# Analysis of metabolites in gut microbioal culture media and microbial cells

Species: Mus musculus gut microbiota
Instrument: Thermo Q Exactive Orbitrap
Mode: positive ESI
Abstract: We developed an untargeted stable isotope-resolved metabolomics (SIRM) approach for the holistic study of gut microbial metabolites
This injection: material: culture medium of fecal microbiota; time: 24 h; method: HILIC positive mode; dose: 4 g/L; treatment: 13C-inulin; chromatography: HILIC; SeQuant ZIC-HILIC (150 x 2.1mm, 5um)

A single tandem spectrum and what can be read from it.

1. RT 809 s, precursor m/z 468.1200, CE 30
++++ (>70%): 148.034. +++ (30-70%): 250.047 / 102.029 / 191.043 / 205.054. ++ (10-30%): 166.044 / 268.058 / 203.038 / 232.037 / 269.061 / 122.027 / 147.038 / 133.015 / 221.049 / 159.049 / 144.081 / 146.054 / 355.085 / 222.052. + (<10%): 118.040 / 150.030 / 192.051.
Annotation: Fragments with one fitting formula: 150.030 C6H4N3O2+, 144.081 C10H10N+, 118.040 C6H4N3+. No confident formula. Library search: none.
